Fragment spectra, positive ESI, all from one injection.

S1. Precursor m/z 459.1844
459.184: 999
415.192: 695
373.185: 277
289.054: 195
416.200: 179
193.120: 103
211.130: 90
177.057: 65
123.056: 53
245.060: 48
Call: Composition C19H32NaO11+; not identified further. This scan alone may not settle the call. Eluted at 3.4 min.

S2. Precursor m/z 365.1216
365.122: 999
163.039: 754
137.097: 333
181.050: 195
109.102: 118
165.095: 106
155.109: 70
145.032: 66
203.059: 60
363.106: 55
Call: Low-mass fragments fit 137.097 C9H13O+, 109.102 C8H13+. Eluted at 3.4 min.

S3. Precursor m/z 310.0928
251.092: 999 C13H15O5+
177.056: 294 C10H9O3+
207.067: 290 C11H11O4+
145.029: 246 C9H5O2+
175.040: 245 C10H7O3+
147.045: 134 C9H7O2+
252.095: 108
236.067: 64
176.070: 56
149.060: 53 C9H9O2+
Call: Composition C14H16NO7+; not identified further. This scan alone may not settle the call. Eluted at 3.1 min.

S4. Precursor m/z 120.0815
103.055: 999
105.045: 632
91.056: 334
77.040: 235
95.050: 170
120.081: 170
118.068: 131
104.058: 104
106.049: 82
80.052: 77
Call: Composition C8H10N+; not identified further. This scan alone may not settle the call. Much of the strong signal is not assigned to this ion. Eluted at 0.5 min.

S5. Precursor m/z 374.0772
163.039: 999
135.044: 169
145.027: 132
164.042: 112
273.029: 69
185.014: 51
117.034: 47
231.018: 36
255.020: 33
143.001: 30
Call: No confident match or formula. Eluted at 2.2 min.

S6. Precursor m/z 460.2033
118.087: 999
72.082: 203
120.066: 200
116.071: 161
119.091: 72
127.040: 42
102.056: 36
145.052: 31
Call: Tentative formulas, best first: C17H34NO13+ 0.35. Low-mass fragments fit 120.066 C4H10NO3+, 118.087 C5H12NO2+, 116.071 C5H10NO2+. Eluted at 0.3 min.

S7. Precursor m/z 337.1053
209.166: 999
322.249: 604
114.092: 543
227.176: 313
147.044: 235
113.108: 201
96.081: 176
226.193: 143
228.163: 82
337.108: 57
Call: Low-mass fragments fit 114.092 C6H12NO+, 113.108 C6H13N2+, 96.081 C6H10N+. Eluted at 3.2 min.

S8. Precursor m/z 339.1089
147.045: 999 C9H7O2+
119.050: 127 C8H7O+
148.049: 122
209.165: 68
322.250: 43
227.180: 31
Call: C16H19O8+; most likely C16H20O9 as [M+H-H2O]+. No structure assigned. Class: Cinnamic acids and derivatives. This scan alone may not settle the call. Eluted at 3.2 min.
Chance of each structure for C16H20O9 [M+H-H2O]+: HY-N2723, COc1cc(C=CC(=O)OCC2OC(O)C(O)C(O)C2O)ccc1O (16%) | Feruloyl Hexoside, COc1cc(C=CC(=O)OC2OC(CO)C(O)C(O)C2O)ccc1O (11%) | other (73%)

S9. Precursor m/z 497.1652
335.095: 999 C11H20NaO10+
497.163: 895 C21H30NaO12+ precursor
131.050: 717 C9H7O+
333.079: 364 C11H18NaO10+
163.077: 282 C10H11O2+
185.058: 160 C10H10NaO2+
103.056: 128
336.095: 107
153.128: 99 C10H17O+
393.083: 63
Call: C21H30NaO12+; most likely C21H30O12 as [M+Na]+. No structure assigned. Class: Fatty Acyls. Eluted at 3.3 min.
Chance of each structure for C21H30O12 [M+Na]+: COc1cc(C=CCOC2OC(COC3OCC(O)(CO)C3O)C(O)C(O)C2O)ccc1O (14%) | other (86%)

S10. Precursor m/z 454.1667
315.136: 999 C17H19N2O4+
131.050: 957 C9H7O+
289.053: 674
185.058: 279
163.075: 250 C10H11O2+
333.146: 242 C17H21N2O5+
287.141: 220 C16H19N2O3+
287.039: 204
132.054: 192
302.127: 108
Call: Best ion formula, uncertain: C20H28N3O7S+. This ion alone may not settle the call. Eluted at 3.6 min.

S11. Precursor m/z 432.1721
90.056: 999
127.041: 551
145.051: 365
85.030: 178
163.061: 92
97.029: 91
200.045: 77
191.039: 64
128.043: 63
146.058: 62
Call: Best ion formula, uncertain: C15H30NO13+. Eluted at 0.3 min.

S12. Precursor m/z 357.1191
195.066: 999 C10H11O4+
177.055: 634 C10H9O3+
340.263: 303
322.250: 297
209.167: 212
147.046: 205
149.059: 157
114.092: 128
227.177: 115
167.071: 101 C9H11O3+
Call: Best ion formula, uncertain: C16H21O9+. This ion alone may not settle the call. Eluted at 3.2 min.

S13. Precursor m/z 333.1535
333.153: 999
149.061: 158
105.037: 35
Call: Likely Diethylene glycol dibenzoate, O=C(OCCOCCOC(=O)c1ccccc1)c1ccccc1 (C18H18O5, [M+NH4]+). What was isolated is the M+1 isotope of that ion. Eluted at 1.6 min.

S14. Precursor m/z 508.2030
166.087: 999 C9H12NO2+
120.081: 872 C8H10N+
167.091: 126
121.084: 86
149.060: 60 C9H9O2+
131.049: 32
Call: Best ion formula, uncertain: C21H34NO13+. This ion alone may not settle the call. Eluted at 0.5 min.

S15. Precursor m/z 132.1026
86.097: 999 C5H12N+
69.071: 148 C5H9+
84.046: 104
87.100: 53
Call: Tentatively Leucine, CC(C)CC(N)C(=O)O or a related isomer (C6H13NO2, [M+H]+). Eluted at 0.4 min.
Chance of each structure for C6H13NO2 [M+H]+: Leucine, CC(C)CC(N)C(=O)O (63%) | Isoleucine, CCC(C)C(N)C(=O)O (5%) | other (32%)

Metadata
Source given for the study: food metagenome
Mass spectrometer: maXis
Method: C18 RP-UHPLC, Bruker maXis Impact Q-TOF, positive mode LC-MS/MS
Material: food and beverage
Extract: ethanol
Dataset: Global Foodomics dataset 3500
MassIVE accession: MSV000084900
